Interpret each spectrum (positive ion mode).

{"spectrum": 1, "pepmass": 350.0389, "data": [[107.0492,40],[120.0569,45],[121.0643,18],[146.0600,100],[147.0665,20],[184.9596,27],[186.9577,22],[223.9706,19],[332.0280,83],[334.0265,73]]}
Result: Mass differences fit H2O to 332.0280. Low-mass fragments fit 107.0492 C7H7O+. RT = 292 s

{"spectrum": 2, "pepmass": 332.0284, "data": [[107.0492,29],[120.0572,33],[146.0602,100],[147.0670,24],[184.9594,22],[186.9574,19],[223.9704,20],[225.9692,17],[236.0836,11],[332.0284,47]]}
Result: Tentative composition C16H15BrNO2+. Confidence 0.67. RT = 293 s

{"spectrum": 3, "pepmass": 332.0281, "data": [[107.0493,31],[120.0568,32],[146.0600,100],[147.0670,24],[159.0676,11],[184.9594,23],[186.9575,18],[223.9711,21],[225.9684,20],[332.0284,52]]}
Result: Tentative composition C16H15BrNO2+. Confidence 0.67. RT = 294 s

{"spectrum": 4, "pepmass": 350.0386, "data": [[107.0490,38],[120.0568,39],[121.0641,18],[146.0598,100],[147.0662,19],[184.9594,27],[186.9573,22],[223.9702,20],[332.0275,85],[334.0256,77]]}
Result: Mass differences fit H2O to 332.0275. Low-mass fragments fit 107.0490 C7H7O+. RT = 296 s

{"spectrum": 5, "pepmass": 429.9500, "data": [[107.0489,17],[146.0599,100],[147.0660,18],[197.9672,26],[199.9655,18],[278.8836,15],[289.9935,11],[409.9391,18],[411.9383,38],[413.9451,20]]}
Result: Mass differences fit H2O to 411.9383. Low-mass fragments fit 107.0489 C7H7O+. RT = 297 s

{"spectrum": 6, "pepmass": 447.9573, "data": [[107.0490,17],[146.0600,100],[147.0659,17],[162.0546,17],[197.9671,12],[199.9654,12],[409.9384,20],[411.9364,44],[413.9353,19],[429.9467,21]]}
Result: Reads as inorganic or metal-containing ion. Confidence 0.80. RT = 298 s

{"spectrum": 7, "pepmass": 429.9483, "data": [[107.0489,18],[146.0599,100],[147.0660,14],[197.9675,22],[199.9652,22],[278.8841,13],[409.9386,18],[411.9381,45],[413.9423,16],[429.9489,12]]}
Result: Mass differences fit H2O to 411.9381. Low-mass fragments fit 107.0489 C7H7O+. RT = 298 s

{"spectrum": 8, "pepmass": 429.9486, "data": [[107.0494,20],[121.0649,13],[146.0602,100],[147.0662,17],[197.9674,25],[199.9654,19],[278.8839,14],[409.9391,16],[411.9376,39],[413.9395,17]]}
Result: Mass differences fit H2O to 411.9376. Low-mass fragments fit 121.0649 C8H9O+, 107.0494 C7H7O+. RT = 299 s

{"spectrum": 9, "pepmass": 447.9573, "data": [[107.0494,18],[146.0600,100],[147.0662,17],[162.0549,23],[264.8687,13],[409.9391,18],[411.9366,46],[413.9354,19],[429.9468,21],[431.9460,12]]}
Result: Reads as inorganic or metal-containing ion. Confidence 0.80. RT = 299 s

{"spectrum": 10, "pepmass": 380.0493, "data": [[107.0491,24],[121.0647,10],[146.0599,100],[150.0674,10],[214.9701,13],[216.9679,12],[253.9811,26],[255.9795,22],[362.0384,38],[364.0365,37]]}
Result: Likely calcium adduct ion: CaC18H16N2O3S+. Confidence 0.57. RT = 303 s

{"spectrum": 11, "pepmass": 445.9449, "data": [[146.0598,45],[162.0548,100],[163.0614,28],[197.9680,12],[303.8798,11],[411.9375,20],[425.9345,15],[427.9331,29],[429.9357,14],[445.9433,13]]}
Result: Mass differences fit H2O to 427.9331. RT = 305 s

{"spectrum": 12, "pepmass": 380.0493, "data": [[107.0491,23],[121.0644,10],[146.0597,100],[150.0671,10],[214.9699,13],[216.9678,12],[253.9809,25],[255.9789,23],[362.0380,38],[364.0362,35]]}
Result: Likely calcium adduct ion: CaC18H16N2O3S+. Confidence 0.57. RT = 306 s

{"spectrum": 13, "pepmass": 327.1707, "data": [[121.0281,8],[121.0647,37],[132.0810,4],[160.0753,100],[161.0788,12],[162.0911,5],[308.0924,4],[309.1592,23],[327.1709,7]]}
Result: Mass differences fit H2O to 309.1592. Tentative composition C19H23N2O3+. Confidence 0.58. RT = 306 s

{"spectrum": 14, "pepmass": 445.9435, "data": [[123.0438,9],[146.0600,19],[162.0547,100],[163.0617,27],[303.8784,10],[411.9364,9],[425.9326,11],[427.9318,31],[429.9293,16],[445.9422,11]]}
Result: Mass differences fit H2O to 427.9318. Low-mass fragments fit 123.0438 C7H7O2+. RT = 306 s

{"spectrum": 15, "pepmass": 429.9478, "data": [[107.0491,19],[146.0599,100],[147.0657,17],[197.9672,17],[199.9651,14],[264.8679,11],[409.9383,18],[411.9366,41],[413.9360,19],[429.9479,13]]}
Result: Mass differences fit H2O to 411.9366. Low-mass fragments fit 107.0491 C7H7O+. RT = 308 s

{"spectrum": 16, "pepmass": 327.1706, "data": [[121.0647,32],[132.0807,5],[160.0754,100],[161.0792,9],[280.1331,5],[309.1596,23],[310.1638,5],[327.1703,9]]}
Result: Mass differences fit H2O to 309.1596. Tentative composition C19H23N2O3+. Confidence 0.58. RT = 308 s

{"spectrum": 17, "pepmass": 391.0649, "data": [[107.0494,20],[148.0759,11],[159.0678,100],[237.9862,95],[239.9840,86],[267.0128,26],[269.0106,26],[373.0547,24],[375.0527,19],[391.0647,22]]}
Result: Mass differences fit H2O to 373.0547. Tentative composition C18H20BrN2O3+. Confidence 0.51. RT = 310 s

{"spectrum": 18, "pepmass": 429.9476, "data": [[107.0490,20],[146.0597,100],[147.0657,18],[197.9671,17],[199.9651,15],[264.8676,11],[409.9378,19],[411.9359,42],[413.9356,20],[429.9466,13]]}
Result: Mass differences fit H2O to 411.9359. Low-mass fragments fit 107.0490 C7H7O+. RT = 311 s

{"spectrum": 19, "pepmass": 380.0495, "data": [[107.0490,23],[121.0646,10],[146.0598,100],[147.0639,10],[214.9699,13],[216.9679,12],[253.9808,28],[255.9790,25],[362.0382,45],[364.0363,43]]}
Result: Likely calcium adduct ion: CaC18H16N2O3S+. Confidence 0.57. RT = 313 s

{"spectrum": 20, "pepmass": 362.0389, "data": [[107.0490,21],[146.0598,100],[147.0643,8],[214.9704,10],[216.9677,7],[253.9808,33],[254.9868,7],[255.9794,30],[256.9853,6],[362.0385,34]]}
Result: Low-mass fragments fit 107.0490 C7H7O+. RT = 313 s

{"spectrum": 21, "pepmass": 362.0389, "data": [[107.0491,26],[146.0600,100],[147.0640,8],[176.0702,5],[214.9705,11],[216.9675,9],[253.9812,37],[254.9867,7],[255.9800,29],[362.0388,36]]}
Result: Low-mass fragments fit 107.0491 C7H7O+. RT = 315 s

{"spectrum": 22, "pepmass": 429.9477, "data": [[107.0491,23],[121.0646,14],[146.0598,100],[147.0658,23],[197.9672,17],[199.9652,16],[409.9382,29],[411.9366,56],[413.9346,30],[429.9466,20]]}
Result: Mass differences fit H2O to 411.9366. Low-mass fragments fit 121.0646 C8H9O+, 107.0491 C7H7O+. RT = 325 s

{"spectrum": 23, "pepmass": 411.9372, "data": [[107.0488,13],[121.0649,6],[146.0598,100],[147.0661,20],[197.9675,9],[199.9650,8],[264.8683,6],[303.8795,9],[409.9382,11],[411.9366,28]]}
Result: Low-mass fragments fit 121.0649 C8H9O+, 107.0488 C7H7O+. RT = 325 s

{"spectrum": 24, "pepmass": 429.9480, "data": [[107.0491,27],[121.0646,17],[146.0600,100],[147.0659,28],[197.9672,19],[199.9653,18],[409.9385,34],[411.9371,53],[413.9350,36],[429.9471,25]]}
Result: Mass differences fit H2O to 411.9371. Low-mass fragments fit 121.0646 C8H9O+, 107.0491 C7H7O+. RT = 326 s

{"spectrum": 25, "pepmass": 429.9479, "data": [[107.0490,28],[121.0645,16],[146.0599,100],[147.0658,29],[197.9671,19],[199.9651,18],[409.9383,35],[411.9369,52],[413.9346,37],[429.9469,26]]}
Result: Mass differences fit H2O to 411.9369. Low-mass fragments fit 121.0645 C8H9O+, 107.0490 C7H7O+. RT = 328 s

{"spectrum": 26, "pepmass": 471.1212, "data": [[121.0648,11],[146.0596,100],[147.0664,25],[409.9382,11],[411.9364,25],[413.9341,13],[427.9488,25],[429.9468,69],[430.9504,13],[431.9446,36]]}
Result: Low-mass fragments fit 121.0648 C8H9O+. RT = 331 s

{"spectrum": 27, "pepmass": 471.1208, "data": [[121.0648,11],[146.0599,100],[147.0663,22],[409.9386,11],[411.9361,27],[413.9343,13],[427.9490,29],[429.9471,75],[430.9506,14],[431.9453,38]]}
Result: Low-mass fragments fit 121.0648 C8H9O+. RT = 334 s

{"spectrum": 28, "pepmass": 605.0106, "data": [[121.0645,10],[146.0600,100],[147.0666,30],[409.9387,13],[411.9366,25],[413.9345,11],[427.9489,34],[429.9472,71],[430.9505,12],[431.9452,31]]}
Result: Low-mass fragments fit 121.0645 C8H9O+. RT = 334 s

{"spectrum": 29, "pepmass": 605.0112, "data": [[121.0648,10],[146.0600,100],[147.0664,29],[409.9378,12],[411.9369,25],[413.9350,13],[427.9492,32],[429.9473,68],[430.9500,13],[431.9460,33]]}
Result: Low-mass fragments fit 121.0648 C8H9O+. RT = 337 s

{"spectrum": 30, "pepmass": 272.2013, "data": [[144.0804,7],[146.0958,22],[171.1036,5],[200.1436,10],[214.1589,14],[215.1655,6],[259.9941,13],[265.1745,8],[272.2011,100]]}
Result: C18H26NO+; most likely C18H25NO as [M+H]+. No structure assigned. Confidence 0.81. RT = 349 s

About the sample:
Organism: Dendrilla (sponge)
Sample metadata: extract: dichloromethane-methanol (1:1); method: C18 reversed phase, positive ESI, Bruker ImpactII Qq-TOF; material: frozen sponge tissue; setting: Solomon Islands
Title: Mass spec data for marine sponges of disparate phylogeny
